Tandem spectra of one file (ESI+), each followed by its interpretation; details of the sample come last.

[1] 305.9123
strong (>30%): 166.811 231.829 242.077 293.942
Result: Reads as inorganic or metal-containing ion. Estimated probability 0.65. tR 0.5 min. Energy setting: 23.

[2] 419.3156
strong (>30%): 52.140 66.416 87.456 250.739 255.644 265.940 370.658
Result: Best ion formula, uncertain: C26H43O4+. Some main peaks are unassigned, so the spectrum may be mixed. The spectrum may be mixed. tR 0.5 min. Energy setting: 23.

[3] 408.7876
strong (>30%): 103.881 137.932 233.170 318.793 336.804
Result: Reads as inorganic or metal-containing ion. Estimated probability 0.65. tR 0.6 min. Energy setting: 23.

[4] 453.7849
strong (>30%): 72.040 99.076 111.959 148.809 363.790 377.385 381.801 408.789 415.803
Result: Reads as inorganic or metal-containing ion. Estimated probability 0.65. The spectrum may be mixed. tR 0.6 min. Energy setting: 23.

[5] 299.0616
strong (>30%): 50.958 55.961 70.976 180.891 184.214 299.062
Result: Reads as inorganic or metal-containing ion. Estimated probability 0.65. tR 1.0 min. Energy setting: 23.

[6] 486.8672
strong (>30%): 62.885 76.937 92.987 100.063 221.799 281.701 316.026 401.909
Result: Reads as inorganic or metal-containing ion. Estimated probability 0.65. tR 1.0 min. Energy setting: 23.

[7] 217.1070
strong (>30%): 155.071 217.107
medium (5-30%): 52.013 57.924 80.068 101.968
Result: Best ion formula, uncertain: C10H17O5+. This ion alone may not settle the call. The spectrum may be mixed. tR 1.4 min. Energy setting: 23.

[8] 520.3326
strong (>30%): 89.060 [C4H9O2+] 133.086 [C6H13O3+] 177.112 [C8H17O4+] 503.306 [C22H47O12+]
medium (5-30%): 144.869 165.005 281.145 284.774 308.770 375.654 400.176
Result: [M+NH4]+ of C22H46O12; best candidate, uncertain: undecaethylene glycol, OCCOCCOCCOCCOCCOCCOCCOCCOCCOCCOCCO. Estimated probability 0.59. tR 1.5 min. Energy setting: 23.
Candidates for C22H46O12 [M+NH4]+, with the chance of each: 59% undecaethylene glycol, OCCOCCOCCOCCOCCOCCOCCOCCOCCOCCOCCO; 41% something else

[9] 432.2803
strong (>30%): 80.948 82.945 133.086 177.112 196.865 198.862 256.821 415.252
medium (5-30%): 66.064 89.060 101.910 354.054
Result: Ion formula C18H42NO10+; adduct and structure open. Some main peaks are unassigned, so the spectrum may be mixed. The spectrum may be mixed. tR 1.6 min. Energy setting: 23.

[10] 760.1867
strong (>30%): 193.050 [C10H9O4+] 299.062 300.062 301.059 355.071 359.029 385.092 [C20H17O8+] 429.090 [C17H19NO12+•] 431.087 505.106 [C19H23NO15+•] 577.132 [C30H25O12+] 725.150 [C38H29O15+]
medium (5-30%): 149.023 [C8H5O3+] 239.095 360.030 415.035 [C12H15O16+] 416.037 [C19H12O11+•] 417.036 430.089 [C21H18O10+•] 503.108 504.108 [C30H18NO7+] 533.109 [C31H19NO8+•] 630.633
Result: Best ion formula, uncertain: C38H34NO16+. Estimated probability 0.78. The spectrum may be mixed. tR 1.9 min. Energy setting: 23.

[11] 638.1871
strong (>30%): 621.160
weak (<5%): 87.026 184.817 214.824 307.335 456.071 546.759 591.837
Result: Neutral losses: NH3 to 621.160. Tentative formulas, best first: C33H36NO8S2+ (59% of fragment height); C27H35F3NO11S+ (59% of fragment height). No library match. tR 1.9 min. Energy setting: 23.

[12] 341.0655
strong (>30%): 193.050 [C10H9O4+] 341.065 [precursor]
medium (5-30%): 149.024 [C8H5O3+] 267.123 297.039 [C16H9O6+]
weak (<5%): 66.894 80.948 209.233 328.882
Result: Best ion formula, uncertain: C18H13O7+. Estimated probability 0.68. The spectrum may be mixed. tR 2.0 min. Energy setting: 23.
Candidates, with the chance of each: 20% O=C(O)c1ccccc1C(=O)OCCOC(=O)c1ccccc1C(=O)O as [M+H-H2O]+; 5% O=C1OCCOC(=O)c2ccc(cc2)C(=O)OC(=O)c2ccc1cc2 as [M+H]+ (in silico); 75% something else

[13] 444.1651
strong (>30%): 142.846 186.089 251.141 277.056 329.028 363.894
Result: Best ion formula, uncertain: C23H26NO8+. This ion alone may not settle the call. The spectrum may be mixed. tR 2.2 min. Energy setting: 23.

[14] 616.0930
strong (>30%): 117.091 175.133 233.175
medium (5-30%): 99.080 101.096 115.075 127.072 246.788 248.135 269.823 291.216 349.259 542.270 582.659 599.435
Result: No confident formula. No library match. tR 2.3 min. Energy setting: 23.

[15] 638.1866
strong (>30%): 621.160 [C32H29O13+]
weak (<5%): 577.133 [C30H25O12+]
Result: Best ion formula, uncertain: C32H32NO13+. Estimated probability 0.52. tR 2.3 min. Energy setting: 23.

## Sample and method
Source: Homo sapiens
Mass spectrometer: Thermo Orbitrap Exploris 240
Preparation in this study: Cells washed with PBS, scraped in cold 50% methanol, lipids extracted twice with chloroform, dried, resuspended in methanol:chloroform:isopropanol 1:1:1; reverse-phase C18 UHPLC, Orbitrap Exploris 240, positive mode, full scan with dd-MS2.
Sample: treatment: HCMV infection (TB40/E-GFP); strain: HFF-hTERT fibroblasts; time: 24 hours post infection; material: cultured fibroblast cells; sample source: Primary human fibroblast cells (HFF)
Data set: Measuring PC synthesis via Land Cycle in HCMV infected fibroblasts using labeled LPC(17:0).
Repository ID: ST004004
